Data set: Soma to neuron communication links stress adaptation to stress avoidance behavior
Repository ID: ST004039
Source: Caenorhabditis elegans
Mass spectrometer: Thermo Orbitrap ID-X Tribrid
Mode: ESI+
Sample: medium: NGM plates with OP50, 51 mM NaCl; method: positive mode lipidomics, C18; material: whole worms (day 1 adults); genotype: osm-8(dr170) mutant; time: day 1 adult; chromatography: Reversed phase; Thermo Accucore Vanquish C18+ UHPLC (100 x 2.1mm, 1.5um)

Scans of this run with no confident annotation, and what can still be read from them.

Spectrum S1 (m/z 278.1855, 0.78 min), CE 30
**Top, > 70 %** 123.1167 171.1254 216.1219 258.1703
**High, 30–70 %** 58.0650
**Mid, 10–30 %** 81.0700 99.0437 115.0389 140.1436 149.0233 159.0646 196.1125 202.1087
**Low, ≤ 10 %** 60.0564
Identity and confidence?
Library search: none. No confident formula. Fragments with one fitting formula: 140.1436 C9H18N+, 123.1167 C9H15+, 99.0437 C5H7O2+, 81.0700 C6H9+, 58.0650 C3H8N+.

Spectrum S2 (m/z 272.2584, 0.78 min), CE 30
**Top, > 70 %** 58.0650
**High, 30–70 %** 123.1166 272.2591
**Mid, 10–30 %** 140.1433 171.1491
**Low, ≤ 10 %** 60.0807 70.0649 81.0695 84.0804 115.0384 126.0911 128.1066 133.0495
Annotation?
Likely formula C16H33NO2 ([M+H]+, ion C16H34NO2+). The spectrum may be mixed.
Peaks:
- 272.2591 C16H34NO2+ precursor
- 140.1433 C9H18N+
- 128.1066 C7H14NO+
- 123.1166 C9H15+
- 84.0804 C5H10N+
- 58.0650 C3H8N+

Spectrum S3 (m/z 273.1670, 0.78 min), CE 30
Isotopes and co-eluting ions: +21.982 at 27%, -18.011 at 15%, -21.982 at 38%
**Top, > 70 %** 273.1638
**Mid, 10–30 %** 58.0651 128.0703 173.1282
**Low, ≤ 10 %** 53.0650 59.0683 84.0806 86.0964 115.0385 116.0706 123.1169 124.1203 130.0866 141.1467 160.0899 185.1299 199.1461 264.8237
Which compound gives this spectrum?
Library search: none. No confident formula. Fragments with one fitting formula: 123.1169 C9H15+, 86.0964 C5H12N+, 84.0806 C5H10N+, 58.0651 C3H8N+.

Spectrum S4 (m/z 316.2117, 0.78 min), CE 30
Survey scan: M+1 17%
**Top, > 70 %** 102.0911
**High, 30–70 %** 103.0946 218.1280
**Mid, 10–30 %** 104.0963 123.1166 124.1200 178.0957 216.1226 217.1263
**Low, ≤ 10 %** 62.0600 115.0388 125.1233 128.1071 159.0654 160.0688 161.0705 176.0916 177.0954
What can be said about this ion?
Best ion formula, uncertain: C16H30NO5+.

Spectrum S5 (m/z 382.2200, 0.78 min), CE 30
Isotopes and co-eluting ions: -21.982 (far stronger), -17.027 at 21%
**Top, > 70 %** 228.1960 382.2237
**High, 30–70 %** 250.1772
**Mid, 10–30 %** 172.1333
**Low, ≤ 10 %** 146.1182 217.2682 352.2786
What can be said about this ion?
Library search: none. Formula candidates: C18H33NNaO6+ 0.21. Precursor loses C5H8O4 to 250.1772. Fragments with one fitting formula: 172.1333 C9H18NO2+.

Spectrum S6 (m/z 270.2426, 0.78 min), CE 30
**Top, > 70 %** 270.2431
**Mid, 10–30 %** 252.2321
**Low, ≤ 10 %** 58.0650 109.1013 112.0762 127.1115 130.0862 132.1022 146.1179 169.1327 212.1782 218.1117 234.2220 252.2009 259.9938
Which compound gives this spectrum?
Likely formula C16H31NO2 ([M+H]+, ion C16H32NO2+). The spectrum may be mixed.
Peaks:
- 270.2431 C16H32NO2+ precursor
- 252.2321 C16H30NO+ (loss of H2O)
- 234.2220 C16H28N+ (loss of 2 H2O)
- 146.1179 C7H16NO2+
- 132.1022 C6H14NO2+
- 130.0862 C6H12NO2+
- 127.1115 C8H15O+
- 112.0762 C6H10NO+
- 109.1013 C8H13+
- 58.0650 C3H8N+

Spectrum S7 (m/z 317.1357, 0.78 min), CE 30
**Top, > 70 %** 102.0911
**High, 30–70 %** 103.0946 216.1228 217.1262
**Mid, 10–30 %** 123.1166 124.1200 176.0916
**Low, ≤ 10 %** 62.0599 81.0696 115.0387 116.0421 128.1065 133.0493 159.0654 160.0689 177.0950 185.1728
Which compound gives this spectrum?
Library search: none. No confident formula. Fragments with one fitting formula: 159.0654 C7H11O4+, 123.1166 C9H15+, 102.0911 C5H12NO+, 62.0599 C2H8NO+. The spectrum may be mixed.

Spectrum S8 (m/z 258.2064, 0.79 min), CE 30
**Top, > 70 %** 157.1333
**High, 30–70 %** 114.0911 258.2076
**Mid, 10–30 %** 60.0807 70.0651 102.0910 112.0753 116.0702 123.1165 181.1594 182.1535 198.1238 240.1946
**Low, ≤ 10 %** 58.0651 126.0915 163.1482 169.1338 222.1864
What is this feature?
Ion formula C14H28NO3+; adduct and structure open. The spectrum may be mixed.
Peaks:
- 258.2076 C14H28NO3+ precursor
- 240.1946 C14H26NO2+ (loss of H2O)
- 182.1535 C11H20NO+ (loss of C3H8O2)
- 163.1482 C12H19+ (loss of C2H9NO3)
- 126.0915 C7H12NO+
- 123.1165 C9H15+
- 116.0702 C5H10NO2+
- 114.0911 C6H12NO+
- 112.0753 C6H10NO+
- 102.0910 C5H12NO+
- 70.0651 C4H8N+
- 60.0807 C3H10N+
- 58.0651 C3H8N+

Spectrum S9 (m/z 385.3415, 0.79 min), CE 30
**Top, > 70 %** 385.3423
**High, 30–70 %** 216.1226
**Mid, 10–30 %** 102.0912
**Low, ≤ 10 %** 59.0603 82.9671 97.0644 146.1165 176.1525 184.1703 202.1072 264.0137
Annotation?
Best ion formula, uncertain: C22H45N2O3+. This scan alone may not settle the call.

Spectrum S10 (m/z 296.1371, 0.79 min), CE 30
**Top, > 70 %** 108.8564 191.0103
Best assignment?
Best ion formula, uncertain: C12H23KN3O3+. This ion alone may not settle the call.

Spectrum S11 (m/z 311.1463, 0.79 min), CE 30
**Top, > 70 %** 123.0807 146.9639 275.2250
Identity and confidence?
Best ion formula, uncertain: C14H24NaO6+. This ion alone may not settle the call. The spectrum may be mixed.

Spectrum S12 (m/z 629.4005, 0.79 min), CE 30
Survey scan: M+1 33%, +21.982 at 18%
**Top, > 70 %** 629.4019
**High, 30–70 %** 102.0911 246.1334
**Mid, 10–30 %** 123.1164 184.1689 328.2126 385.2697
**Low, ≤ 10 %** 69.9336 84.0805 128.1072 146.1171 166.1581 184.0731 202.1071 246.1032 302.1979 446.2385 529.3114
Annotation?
Best ion formula, uncertain: C32H57N2O10+.
Peaks:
- 629.4019 C32H57N2O10+ precursor
- 529.3114 C26H45N2O9+
- 446.2385 C21H36NO9+
- 385.2697 C20H37N2O5+
- 246.1334 C11H20NO5+
- 202.1071 C9H16NO4+
- 184.1689 C11H22NO+
- 166.1581 C11H20N+
- 146.1171 C7H16NO2+
- 128.1072 C7H14NO+
- 123.1164 C9H15+
- 102.0911 C5H12NO+
Ranked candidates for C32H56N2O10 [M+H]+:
- 0.14 CC1(C)CC(OC(=O)CCC(=O)OCCOC(=O)CCC(=O)OC2CC(C)(C)N(CCO)C(C)(C)C2)CC(C)(C)N1CCO (in silico)
- 0.86 none of these

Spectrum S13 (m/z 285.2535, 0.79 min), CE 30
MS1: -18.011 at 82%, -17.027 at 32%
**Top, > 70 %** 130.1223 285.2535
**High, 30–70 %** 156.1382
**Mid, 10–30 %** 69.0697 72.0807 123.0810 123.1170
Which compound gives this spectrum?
Best ion formula, uncertain: C16H33N2O2+.
Peaks:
- 285.2535 C16H33N2O2+ precursor
- 156.1382 C9H18NO+
- 130.1223 C7H16NO+
- 123.1170 C9H15+
- 123.0810 C8H11O+
- 72.0807 C4H10N+
- 69.0697 C5H9+

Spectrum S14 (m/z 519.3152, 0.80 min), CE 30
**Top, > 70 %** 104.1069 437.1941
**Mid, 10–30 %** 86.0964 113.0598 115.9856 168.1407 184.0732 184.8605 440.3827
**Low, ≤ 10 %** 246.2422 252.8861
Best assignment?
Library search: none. No confident formula. Fragments with one fitting formula: 113.0598 C6H9O2+, 104.1069 C5H14NO+, 86.0964 C5H12N+. Often a marker: 104.1069 (choline); isomers are possible. The spectrum may be mixed.

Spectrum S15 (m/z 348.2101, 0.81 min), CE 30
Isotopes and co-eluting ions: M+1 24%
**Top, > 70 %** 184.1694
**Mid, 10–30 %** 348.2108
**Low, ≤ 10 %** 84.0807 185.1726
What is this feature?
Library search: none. Formula candidates: C19H30N3OS+ 0.71. If right, neutral C19H29N3OS, [M+H]+.

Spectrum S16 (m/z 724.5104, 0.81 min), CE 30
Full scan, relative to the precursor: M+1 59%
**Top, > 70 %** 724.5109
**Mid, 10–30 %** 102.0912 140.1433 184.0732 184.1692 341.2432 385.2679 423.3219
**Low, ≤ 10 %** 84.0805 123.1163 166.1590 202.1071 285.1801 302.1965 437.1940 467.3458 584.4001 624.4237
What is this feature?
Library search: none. No confident formula. Fragments with one fitting formula: 166.1590 C11H20N+, 140.1433 C9H18N+, 123.1163 C9H15+, 102.0912 C5H12NO+, 84.0805 C5H10N+.

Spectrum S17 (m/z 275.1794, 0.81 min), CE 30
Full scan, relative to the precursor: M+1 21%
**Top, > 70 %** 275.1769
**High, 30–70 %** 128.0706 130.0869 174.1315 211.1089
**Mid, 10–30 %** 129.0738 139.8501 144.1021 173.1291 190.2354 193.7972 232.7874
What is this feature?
Best ion formula, uncertain: C12H24N3O4+. The selected precursor is its M+1 isotope peak.

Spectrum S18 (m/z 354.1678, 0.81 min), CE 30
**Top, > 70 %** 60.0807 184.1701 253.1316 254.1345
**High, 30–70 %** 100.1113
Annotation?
Tentatively COC(=O)CCC(=O)OCCN1C(C)(C)CC(O)CC1(C)C or a related isomer (C16H29NO5, [M+K]+). This ion alone may not settle the call.
Peaks:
- 184.1701 C11H22NO+
- 100.1113 C6H14N+
- 60.0807 C3H10N+

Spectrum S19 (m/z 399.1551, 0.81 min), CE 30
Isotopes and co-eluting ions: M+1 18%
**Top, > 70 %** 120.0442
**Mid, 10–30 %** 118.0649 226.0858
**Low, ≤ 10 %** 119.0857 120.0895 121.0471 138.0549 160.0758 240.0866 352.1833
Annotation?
Tentatively Nc1ccccc1C(=O)OCC1OC(n2ccc3ccccc32)C(O)C(O)C1O (C21H22N2O6, [M+H]+).
Peaks:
- 226.0858 C14H12NO2+
- 160.0758 C10H10NO+
- 138.0549 C7H8NO2+
- 120.0442 C7H6NO+
- 119.0857 C9H11+
- 118.0649 C8H8N+
Ranked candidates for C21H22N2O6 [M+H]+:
- 0.66 Nc1ccccc1C(=O)OCC1OC(n2ccc3ccccc32)C(O)C(O)C1O
- 0.34 none of these

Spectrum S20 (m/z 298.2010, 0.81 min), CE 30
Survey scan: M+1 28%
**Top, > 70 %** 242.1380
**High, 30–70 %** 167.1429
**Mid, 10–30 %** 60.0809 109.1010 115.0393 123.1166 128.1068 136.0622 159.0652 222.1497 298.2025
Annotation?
Best ion formula, uncertain: C16H28NO4+. This scan alone may not settle the call.
Peaks:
- 298.2025 C16H28NO4+ precursor
- 242.1380 C12H20NO4+ (loss of C4H8)
- 167.1429 C11H19O+
- 159.0652 C7H11O4+
- 128.1068 C7H14NO+
- 123.1166 C9H15+
- 115.0393 C5H7O3+
- 109.1010 C8H13+
- 60.0809 C3H10N+

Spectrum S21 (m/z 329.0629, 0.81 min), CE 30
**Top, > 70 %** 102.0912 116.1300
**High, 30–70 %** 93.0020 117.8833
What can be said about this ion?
Best ion formula, uncertain: C12H18KO8+. This ion alone may not settle the call.

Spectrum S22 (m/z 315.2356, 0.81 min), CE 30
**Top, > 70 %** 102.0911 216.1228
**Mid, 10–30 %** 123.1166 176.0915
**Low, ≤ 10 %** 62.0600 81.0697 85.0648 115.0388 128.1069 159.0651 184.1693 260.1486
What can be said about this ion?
Best ion formula, uncertain: C17H32NO4+. The selected precursor is its M+1 isotope peak. The spectrum may be mixed.

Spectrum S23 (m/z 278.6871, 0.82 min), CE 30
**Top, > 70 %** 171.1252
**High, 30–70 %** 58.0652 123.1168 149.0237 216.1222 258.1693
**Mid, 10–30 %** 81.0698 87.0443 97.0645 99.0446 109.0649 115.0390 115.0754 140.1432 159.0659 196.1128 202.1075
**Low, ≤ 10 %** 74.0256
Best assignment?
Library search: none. No confident formula. Fragments with one fitting formula: 58.0652 C3H8N+. The spectrum may be mixed.

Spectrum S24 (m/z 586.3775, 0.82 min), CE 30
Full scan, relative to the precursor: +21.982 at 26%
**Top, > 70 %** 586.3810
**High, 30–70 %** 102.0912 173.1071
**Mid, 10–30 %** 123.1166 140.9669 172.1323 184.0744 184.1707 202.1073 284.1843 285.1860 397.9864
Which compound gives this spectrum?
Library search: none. No confident formula. Fragments with one fitting formula: 173.1071 C11H13N2+, 123.1166 C9H15+, 102.0912 C5H12NO+.

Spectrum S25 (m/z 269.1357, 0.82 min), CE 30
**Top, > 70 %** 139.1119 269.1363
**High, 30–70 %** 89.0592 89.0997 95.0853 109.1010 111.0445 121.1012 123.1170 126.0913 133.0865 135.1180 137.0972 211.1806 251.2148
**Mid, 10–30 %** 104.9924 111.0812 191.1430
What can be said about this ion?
Best ion formula, uncertain: C12H22NaO5+. The call may need more than this one scan. The spectrum may be mixed.
Peaks:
- 269.1363 C12H22NaO5+ precursor
- 139.1119 C9H15O+
- 133.0865 C6H13O3+
- 123.1170 C9H15+
- 121.1012 C9H13+
- 111.0812 C7H11O+
- 111.0445 C6H7O2+
- 109.1010 C8H13+
- 95.0853 C7H11+
- 89.0592 C4H9O2+
